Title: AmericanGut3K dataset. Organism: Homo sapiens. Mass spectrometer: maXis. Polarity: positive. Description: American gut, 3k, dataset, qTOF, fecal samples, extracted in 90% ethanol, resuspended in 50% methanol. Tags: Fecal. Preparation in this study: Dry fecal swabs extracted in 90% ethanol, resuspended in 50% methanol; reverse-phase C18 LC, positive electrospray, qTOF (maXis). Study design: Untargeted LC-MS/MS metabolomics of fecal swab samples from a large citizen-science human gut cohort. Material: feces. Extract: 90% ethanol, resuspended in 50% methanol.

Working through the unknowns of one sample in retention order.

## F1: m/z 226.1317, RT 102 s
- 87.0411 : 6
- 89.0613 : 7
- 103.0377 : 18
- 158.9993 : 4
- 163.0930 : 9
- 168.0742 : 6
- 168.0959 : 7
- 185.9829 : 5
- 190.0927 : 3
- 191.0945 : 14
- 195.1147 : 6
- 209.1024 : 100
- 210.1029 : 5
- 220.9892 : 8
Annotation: Losses from the precursor: H2O + NH3 to 191.0945.

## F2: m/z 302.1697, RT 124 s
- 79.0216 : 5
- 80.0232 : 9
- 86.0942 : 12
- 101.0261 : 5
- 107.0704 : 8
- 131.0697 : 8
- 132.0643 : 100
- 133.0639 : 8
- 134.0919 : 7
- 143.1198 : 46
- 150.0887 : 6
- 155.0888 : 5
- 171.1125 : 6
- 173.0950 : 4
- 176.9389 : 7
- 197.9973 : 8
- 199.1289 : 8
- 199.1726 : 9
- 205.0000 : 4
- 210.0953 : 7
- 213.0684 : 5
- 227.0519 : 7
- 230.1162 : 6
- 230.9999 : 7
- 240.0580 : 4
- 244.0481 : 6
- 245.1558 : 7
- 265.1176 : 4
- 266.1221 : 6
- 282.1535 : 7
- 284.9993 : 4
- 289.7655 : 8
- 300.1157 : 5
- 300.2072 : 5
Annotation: Likely formula C13H23N3O5 ([M+H]+, ion C13H24N3O5+). Likely class: Carboxylic acids and derivatives. This scan alone may not settle the call.
Candidates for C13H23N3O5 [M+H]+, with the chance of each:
  0.22 CC(C)CC(NC(=O)CN)C(=O)N1CC(O)CC1C(=O)O
  0.05 CCC(C)C(NC(=O)CN)C(=O)N1CC(O)CC1C(=O)O (in silico)
  0.73 something else
Assigned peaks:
  80.0232 C3H2N3+
  107.0704 C4H11O3+
  131.0697 C6H11O3+
  132.0643 C5H10NO3+
  133.0639 C9H9O+
  134.0919 C4H12N3O2+
  171.1125 C8H15N2O2+

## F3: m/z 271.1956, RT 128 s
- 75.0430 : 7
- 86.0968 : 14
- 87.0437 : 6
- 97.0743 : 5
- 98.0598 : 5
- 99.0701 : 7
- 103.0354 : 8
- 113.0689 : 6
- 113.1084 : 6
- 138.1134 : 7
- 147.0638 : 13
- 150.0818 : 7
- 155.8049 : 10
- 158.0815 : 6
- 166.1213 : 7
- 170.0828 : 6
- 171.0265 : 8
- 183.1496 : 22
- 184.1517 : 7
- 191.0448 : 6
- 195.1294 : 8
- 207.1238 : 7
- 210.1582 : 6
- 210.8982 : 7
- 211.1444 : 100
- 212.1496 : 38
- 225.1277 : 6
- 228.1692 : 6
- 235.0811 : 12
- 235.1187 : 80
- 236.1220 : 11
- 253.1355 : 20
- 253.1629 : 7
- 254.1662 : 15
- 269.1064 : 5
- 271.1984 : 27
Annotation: Small ions: 86.0968 C5H12N+.

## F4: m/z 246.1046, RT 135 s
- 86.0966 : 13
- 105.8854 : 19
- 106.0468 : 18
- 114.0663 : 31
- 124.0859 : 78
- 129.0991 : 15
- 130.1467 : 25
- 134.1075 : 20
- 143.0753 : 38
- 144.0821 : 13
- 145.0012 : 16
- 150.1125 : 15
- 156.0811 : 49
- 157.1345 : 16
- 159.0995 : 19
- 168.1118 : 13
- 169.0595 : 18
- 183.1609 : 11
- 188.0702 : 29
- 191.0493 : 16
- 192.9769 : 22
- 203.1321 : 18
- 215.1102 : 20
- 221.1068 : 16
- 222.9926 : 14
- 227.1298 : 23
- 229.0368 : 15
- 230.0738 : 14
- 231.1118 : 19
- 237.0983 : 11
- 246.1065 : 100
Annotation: Small ions: 156.0811 C11H10N+, 150.1125 C6H16NO3+.

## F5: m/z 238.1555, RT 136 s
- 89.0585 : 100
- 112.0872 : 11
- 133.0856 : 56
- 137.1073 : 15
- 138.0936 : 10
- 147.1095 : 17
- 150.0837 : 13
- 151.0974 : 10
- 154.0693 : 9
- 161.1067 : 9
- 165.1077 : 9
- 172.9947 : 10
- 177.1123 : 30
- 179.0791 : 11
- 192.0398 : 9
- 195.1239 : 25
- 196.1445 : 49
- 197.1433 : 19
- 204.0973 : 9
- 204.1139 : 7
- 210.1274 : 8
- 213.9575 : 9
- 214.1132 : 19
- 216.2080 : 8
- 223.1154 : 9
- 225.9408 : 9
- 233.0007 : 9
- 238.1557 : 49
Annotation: Losses from the precursor: C2H2O to 196.1445. Small ions: 161.1067 C10H13N2+, 137.1073 C8H13N2+, 89.0585 C4H9O2+.

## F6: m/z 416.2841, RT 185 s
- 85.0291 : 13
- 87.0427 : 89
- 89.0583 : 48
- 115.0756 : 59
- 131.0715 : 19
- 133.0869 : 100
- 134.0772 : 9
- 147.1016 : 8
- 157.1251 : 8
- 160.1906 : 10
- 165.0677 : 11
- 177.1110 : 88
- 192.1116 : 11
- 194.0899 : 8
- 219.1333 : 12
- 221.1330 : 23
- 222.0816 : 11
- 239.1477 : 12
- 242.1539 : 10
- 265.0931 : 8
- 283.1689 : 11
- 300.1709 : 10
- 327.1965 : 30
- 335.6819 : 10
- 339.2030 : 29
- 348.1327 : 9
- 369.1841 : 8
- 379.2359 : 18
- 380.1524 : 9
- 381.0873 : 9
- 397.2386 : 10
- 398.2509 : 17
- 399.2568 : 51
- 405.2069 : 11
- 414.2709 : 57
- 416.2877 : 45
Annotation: Tentative composition C18H42NO9+. This scan alone may not settle the call.

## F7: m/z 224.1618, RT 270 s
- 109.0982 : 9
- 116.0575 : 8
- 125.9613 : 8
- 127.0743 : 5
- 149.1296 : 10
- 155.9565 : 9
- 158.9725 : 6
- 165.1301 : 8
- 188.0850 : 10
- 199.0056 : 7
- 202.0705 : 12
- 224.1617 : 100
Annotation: Tentative composition C11H23NNaO2+. This ion alone may not settle the call.

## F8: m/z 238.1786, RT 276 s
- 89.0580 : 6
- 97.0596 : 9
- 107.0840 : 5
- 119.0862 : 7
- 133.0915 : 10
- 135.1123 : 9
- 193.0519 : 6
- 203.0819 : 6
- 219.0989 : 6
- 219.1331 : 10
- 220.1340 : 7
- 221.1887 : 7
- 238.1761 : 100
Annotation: Tentative composition C12H25NNaO2+. This ion alone may not settle the call.

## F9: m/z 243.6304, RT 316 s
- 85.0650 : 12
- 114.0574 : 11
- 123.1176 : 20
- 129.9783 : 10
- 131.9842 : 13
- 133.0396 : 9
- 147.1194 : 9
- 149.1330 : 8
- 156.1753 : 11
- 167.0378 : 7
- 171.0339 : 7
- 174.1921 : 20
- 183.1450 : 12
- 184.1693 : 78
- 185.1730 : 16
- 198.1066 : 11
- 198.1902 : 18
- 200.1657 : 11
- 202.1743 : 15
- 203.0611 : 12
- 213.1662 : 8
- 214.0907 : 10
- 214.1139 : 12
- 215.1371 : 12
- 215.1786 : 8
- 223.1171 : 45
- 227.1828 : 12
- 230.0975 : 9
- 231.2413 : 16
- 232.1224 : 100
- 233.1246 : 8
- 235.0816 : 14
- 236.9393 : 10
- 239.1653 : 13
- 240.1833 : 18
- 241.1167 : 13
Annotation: Not annotated.

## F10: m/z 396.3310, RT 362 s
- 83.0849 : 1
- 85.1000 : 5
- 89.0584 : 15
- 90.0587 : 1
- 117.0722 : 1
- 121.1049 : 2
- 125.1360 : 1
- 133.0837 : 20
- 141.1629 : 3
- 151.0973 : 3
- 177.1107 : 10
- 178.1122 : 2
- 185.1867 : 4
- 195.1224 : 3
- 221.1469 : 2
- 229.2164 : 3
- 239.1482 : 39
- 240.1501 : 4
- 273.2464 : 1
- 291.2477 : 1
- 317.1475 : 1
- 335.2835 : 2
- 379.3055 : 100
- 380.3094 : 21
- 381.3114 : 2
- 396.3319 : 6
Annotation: Tentatively 2-[2-[2-[2-(2-decoxyethoxy)ethoxy]ethoxy]ethoxy]ethanol, CCCCCCCCCCOCCOCCOCCOCCOCCO or a related isomer (C20H42O6, [M+NH4]+). Likely class: Organooxygen compounds. This scan alone may not settle the call.
Candidates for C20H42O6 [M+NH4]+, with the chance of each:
  0.52 2-[2-[2-[2-(2-decoxyethoxy)ethoxy]ethoxy]ethoxy]ethanol, CCCCCCCCCCOCCOCCOCCOCCOCCO
  0.06 CCCCC(C)CCCCOCCOCCOCCOCCOCCO
  0.04 CCCCCC(CCC)COCCOCCOCCOCCOCCO
  0.38 something else
Assigned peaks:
  85.1000 C6H13+
  239.1482 C10H23O6+
  379.3055 C20H43O6+ (NH3 lost)
  396.3319 precursor

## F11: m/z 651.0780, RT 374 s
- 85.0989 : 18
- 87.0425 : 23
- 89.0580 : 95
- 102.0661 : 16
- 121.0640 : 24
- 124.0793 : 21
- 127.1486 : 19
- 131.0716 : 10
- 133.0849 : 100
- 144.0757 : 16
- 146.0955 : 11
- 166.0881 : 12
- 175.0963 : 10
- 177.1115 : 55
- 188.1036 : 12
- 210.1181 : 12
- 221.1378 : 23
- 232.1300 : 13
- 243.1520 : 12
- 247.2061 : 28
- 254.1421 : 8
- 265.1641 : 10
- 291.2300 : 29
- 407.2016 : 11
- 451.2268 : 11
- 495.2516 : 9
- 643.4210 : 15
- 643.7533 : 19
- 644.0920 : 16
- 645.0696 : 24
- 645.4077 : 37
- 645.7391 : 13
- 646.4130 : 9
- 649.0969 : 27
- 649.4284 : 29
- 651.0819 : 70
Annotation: Small ions: 146.0955 C10H12N+, 144.0757 C5H10N3O2+, 127.1486 C9H19+.

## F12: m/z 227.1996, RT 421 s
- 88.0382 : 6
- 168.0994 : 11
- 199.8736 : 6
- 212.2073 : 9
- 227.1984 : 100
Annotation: Tentative composition C14H27O2+.

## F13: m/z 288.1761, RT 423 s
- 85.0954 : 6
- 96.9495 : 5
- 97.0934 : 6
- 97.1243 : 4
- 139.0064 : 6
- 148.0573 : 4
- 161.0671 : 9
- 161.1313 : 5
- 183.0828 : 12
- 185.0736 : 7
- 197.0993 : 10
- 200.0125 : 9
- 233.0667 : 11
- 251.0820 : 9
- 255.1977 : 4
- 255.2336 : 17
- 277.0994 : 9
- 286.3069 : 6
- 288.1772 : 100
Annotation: Losses from the precursor: C8H13NO5 to 85.0954. Small ions: 161.1313 C12H17+.

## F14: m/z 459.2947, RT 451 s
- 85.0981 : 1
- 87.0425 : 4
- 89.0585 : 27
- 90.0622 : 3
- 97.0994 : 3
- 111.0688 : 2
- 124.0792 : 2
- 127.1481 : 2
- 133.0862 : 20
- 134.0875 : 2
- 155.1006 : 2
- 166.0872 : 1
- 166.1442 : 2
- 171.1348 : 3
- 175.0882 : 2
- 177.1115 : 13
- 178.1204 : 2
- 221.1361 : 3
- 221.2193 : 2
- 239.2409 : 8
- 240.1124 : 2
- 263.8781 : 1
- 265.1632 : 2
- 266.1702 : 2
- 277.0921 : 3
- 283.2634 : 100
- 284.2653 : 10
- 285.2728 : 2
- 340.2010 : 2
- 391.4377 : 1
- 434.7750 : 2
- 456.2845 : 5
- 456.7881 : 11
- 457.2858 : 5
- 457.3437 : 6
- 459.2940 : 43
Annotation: Tentative composition C24H43O8+. This scan alone may not settle the call.
Assigned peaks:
  89.0585 C4H9O2+
  133.0862 C6H13O3+
  283.2634 C18H35O2+
  459.2940 precursor

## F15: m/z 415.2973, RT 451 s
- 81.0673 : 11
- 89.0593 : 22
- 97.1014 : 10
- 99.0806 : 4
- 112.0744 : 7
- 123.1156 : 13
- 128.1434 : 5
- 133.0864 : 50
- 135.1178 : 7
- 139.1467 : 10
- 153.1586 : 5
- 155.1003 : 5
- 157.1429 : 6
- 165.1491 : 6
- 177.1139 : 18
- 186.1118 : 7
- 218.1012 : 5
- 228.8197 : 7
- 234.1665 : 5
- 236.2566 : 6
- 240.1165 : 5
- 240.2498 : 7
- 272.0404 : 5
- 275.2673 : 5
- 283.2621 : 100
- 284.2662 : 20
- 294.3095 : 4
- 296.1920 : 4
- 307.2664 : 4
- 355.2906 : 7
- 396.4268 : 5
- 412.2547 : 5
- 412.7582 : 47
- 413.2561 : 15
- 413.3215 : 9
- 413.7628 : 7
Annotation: Small ions: 133.0864 C6H13O3+, 97.1014 C7H13+, 89.0593 C4H9O2+.

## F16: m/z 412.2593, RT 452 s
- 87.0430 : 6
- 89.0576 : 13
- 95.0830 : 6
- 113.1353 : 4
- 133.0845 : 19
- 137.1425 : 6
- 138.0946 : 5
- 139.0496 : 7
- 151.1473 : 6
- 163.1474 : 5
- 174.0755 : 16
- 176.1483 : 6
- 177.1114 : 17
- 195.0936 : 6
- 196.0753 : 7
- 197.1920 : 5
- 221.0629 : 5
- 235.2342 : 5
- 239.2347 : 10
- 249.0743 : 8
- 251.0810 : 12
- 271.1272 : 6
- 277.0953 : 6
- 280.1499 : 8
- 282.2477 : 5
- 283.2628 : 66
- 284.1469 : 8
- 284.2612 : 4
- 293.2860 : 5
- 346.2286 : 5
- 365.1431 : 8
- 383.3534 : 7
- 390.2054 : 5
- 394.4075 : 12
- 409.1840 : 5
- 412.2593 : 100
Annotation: Small ions: 163.1474 C12H19+, 151.1473 C11H19+, 139.0496 C6H7N2O2+, 87.0430 C4H7O2+.
